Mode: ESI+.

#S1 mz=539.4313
strong (>30%): 521.4211 [C32H57O5+ loss of H2O] 503.4122 [C32H55O4+ loss of 2 H2O] 522.4229 391.3578 [C26H47O2+]
medium (5-30%): 504.4119 379.2842 223.1703 [C14H23O2+] 101.0615 109.1024 [C8H13+] 133.1019 [C10H13+]
ID: Ion C32H59O6+, likely [M+H]+ of C32H58O6; structure open. Estimated probability 0.73. Eluted at 10.6 min.

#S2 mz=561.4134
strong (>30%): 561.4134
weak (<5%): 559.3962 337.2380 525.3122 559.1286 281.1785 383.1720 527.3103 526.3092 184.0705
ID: Ion formula probably C32H58NaO6+. This ion alone may not settle the call. Eluted at 10.6 min.

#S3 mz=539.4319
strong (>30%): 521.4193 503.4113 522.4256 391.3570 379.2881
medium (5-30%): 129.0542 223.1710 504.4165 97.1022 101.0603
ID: Ion formula C32H59O6+; adduct and structure open. This scan alone may not settle the call. Eluted at 10.6 min.

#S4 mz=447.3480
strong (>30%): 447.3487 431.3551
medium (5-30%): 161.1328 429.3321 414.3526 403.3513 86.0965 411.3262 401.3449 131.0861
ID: Neutral losses: CH2O2 to 401.3449. By mass alone: 161.1328 C12H17+, 131.0861 C10H11+, 86.0965 C5H12N+. Eluted at 10.7 min.

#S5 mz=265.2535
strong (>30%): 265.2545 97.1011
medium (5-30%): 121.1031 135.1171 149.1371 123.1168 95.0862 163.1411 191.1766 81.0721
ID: Ion formula C18H33O+; adduct and structure open. Eluted at 10.7 min.

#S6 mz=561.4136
strong (>30%): 561.4139 [C32H58NaO6+ (precursor)]
medium (5-30%): 265.2538 [C18H33O+] 559.3979 283.2650 [C18H35O2+] 281.1740 [C14H26NaO4+] 283.1904 [C14H28NaO4+]
weak (<5%): 339.2513 [C18H36NaO4+] 559.1331 247.2441 [C18H31+] 529.4966
ID: Ion formula probably C32H58NaO6+. This ion alone may not settle the call. Estimated probability 0.53. Eluted at 10.7 min.

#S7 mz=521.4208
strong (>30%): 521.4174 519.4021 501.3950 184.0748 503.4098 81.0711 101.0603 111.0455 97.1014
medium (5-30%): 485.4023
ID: Neutral losses: 2 H2O to 485.4023. By mass alone: 111.0455 C6H7O2+, 101.0603 C5H9O2+, 97.1014 C7H13+, 81.0711 C6H9+. Eluted at 10.7 min.

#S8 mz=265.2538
strong (>30%): 265.2531 [C18H33O+ (precursor)] 247.2441 [C18H31+ loss of H2O]
medium (5-30%): 109.1017 [C8H13+] 135.1176 [C10H15+] 95.0866 [C7H11+] 97.1032 163.1484 [C12H19+] 149.1322 81.0707 [C6H9+] 248.2460
ID: Ion formula C18H33O+; adduct and structure open. This scan alone may not settle the call. Estimated probability 0.97. Eluted at 10.7 min.

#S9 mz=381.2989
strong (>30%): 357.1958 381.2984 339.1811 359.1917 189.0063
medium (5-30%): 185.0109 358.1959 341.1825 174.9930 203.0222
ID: Ion formula probably C21H42NaO4+. This ion alone may not settle the call. Much of the strong signal is not assigned to this ion. Eluted at 10.7 min.

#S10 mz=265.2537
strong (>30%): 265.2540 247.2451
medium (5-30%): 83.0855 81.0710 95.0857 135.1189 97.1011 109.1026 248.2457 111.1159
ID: Ion formula C18H33O+; adduct and structure open. This scan alone may not settle the call. Eluted at 10.7 min.

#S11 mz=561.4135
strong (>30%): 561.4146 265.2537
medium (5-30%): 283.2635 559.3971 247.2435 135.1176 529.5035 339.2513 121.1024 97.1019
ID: By mass alone: 135.1176 C10H15+, 121.1024 C9H13+, 97.1019 C7H13+. Eluted at 10.7 min.

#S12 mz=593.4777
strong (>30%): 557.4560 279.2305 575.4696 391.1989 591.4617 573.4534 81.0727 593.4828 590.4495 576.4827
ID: Ion formula probably C36H65O6+. Eluted at 10.8 min.

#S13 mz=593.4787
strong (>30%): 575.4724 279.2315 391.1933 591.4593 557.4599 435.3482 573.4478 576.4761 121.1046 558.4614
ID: Ion formula probably C36H65O6+. Eluted at 10.8 min.

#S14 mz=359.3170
strong (>30%): 341.3058 [C21H41O3+ loss of H2O] 267.2699 [C18H35O+ loss of C3H8O3] 85.1026 [C6H13+]
medium (5-30%): 109.1021 [C8H13+] 95.0854 [C7H11+] 342.3144 83.0862 [C6H11+] 81.0715 97.1024 [C7H13+] 268.2711
ID: Probably MG 18:0, C21H42O4, as [M+H]+. Estimated probability 0.76. Eluted at 10.8 min.

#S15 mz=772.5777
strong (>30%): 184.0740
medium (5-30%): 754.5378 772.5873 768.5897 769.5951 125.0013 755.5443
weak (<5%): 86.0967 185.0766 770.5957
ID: Ion formula probably C43H81NO8P+. Eluted at 10.8 min.

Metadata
Species: Homo sapiens
Mass spectrometer: maXis 4G
Preparation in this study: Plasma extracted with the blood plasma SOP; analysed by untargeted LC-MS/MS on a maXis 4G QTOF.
Material: blood plasma
Clinical group: healthy
Title: Nobel twin study blood plasma
